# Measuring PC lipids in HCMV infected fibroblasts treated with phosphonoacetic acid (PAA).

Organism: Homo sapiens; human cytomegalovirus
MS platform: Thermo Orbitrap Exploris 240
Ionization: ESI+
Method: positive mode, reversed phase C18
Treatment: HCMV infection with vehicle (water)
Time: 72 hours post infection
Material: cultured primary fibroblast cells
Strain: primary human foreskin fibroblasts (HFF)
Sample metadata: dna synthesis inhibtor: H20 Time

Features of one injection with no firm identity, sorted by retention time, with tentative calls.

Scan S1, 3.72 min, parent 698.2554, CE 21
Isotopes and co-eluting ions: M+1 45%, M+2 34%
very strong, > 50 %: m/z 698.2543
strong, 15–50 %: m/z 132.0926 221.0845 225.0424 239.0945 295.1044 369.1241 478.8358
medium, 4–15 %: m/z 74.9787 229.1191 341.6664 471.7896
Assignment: Likely siloxane background ion. This scan alone may not settle the call.

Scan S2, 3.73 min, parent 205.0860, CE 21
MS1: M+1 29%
very strong, > 50 %: m/z 149.0233 [C8H5O3+ (loss of C4H8)]
strong, 15–50 %: m/z 74.0274 78.9055 90.8615
Assignment: Best ion formula, uncertain: C12H13O3+.
Ranked candidates for C12H14O4 [M+H-H2O]+: Monobutyl phthalate, CCCCOC(=O)c1ccccc1C(=O)O, p=0.11 | other, p=0.89

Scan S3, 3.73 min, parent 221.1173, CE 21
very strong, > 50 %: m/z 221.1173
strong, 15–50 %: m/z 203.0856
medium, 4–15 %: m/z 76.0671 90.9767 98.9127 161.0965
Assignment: Best ion formula, uncertain: C13H17O3+. Possibly formed in the source.

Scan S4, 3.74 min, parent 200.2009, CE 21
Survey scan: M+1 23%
very strong, > 50 %: m/z 200.2008 [precursor]
strong, 15–50 %: m/z 140.1434 [C9H18N+ (loss of C3H8O)]
weak, ≤ 4 %: m/z 72.0806 [C4H10N+ (loss of C8H16O)] 74.0965 [C4H12N+ (loss of C8H14O)] 94.8866 108.9024
Assignment: Ion C12H26NO+, likely [M+H]+ of C12H25NO; structure open.

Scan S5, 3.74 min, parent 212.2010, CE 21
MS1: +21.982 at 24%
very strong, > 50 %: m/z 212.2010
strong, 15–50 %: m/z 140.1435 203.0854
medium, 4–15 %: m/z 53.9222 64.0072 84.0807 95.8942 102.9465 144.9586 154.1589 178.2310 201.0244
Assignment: Best ion formula, uncertain: C13H26NO+.

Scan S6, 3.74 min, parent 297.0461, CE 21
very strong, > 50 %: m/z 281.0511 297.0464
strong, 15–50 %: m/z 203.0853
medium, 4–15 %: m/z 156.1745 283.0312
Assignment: Likely siloxane background ion. The spectrum may be mixed.

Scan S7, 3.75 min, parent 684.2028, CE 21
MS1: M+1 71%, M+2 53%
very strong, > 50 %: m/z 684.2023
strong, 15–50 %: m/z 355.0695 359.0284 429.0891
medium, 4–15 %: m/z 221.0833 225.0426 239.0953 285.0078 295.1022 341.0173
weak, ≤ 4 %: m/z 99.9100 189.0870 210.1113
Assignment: Likely siloxane background ion.

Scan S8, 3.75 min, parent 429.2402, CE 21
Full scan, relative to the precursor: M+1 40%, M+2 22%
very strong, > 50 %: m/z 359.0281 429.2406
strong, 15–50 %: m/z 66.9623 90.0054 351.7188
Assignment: Likely siloxane background ion. This scan alone may not settle the call.

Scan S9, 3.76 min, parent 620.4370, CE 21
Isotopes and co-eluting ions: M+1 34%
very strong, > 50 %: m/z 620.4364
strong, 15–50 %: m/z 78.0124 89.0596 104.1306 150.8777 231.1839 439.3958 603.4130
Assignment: Best ion formula, uncertain: C32H62NO10+. This scan alone may not settle the call.

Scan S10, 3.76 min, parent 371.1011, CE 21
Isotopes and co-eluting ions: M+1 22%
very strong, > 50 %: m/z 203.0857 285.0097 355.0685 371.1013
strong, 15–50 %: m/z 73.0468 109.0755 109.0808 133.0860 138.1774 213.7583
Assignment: Likely siloxane background ion.

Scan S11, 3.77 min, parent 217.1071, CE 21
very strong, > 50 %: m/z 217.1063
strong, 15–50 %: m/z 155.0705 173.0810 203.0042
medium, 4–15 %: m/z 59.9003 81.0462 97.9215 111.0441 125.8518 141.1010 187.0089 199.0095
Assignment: Best ion formula, uncertain: C10H17O5+. This spectrum alone may not be enough to confirm it.

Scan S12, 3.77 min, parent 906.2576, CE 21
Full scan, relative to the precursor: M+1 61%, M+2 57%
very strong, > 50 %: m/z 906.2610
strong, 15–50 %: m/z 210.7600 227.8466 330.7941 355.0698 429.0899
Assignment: Likely siloxane background ion. This scan alone may not settle the call.

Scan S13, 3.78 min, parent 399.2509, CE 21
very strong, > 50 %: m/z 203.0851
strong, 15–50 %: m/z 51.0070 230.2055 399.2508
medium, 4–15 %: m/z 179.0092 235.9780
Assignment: The ion is C18H40O7P+. This scan alone may not settle the call.

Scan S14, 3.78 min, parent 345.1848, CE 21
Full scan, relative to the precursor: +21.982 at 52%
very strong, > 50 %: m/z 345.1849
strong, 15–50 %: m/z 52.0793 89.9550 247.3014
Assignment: Best ion formula, uncertain: C24H25O2+. This scan alone may not settle the call. Some main peaks are unassigned, so the spectrum may be mixed.

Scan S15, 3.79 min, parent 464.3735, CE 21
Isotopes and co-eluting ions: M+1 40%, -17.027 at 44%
very strong, > 50 %: m/z 74.0963 [C4H12N+]
strong, 15–50 %: m/z 92.9079 157.8173 177.8636 443.5352
medium, 4–15 %: m/z 175.8200
Assignment: Best ion formula, uncertain: C28H50NO4+.
